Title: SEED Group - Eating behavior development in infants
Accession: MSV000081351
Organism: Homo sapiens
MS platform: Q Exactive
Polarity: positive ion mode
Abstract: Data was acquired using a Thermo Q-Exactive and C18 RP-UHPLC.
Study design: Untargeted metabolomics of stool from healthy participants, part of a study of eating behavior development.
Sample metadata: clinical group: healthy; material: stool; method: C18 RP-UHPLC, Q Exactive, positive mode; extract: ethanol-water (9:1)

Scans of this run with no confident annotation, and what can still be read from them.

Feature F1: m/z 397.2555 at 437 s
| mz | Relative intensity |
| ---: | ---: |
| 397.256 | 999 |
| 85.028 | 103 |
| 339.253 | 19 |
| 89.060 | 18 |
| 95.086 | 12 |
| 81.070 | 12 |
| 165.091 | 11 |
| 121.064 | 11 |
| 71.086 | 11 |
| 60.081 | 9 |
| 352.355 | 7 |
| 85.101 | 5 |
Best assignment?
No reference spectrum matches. Ranked ion formulas (unconfirmed): C20H38NaO6+ (87% of fragment height). By mass alone: 95.086 C7H11+, 89.060 C4H9O2+, 85.028 C4H5O2+, 81.070 C6H9+, 71.086 C5H11+, 60.081 C3H10N+. Often a marker: 89.060 (polyethylene glycol unit), 85.028 (the acylcarnitine marker); isomers are possible.

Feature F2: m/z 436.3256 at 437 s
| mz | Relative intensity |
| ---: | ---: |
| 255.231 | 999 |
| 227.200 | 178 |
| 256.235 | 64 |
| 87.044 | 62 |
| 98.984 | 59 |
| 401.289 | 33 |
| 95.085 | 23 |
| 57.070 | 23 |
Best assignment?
Likely formula C22H42O7 ([M+NH4]+, ion C22H46NO7+). (p = 0.80).
Chance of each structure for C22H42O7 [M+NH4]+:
- CCCCCCCCCCCCCC(=O)OCCOCCOCCOCC(=O)O (in silico) (16%)
- 2-[2-[2-(2-acetyloxyethoxy)ethoxy]ethoxy]ethyl dodecanoate, CCCCCCCCCCCC(=O)OCCOCCOCCOCCOC(C)=O (9%)
- something else (75%)

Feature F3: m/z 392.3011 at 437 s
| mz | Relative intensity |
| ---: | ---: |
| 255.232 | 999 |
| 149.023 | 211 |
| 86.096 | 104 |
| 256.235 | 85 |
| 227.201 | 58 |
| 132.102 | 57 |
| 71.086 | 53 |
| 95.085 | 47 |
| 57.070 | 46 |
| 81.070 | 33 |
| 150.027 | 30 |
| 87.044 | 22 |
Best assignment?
Best ion formula, uncertain: C20H42NO6+. (p = 0.61).
Chance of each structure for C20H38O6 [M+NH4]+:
- CCCCCCCCCCCCCC(=O)OCCOCCOCC(=O)O (in silico) (15%)
- something else (85%)
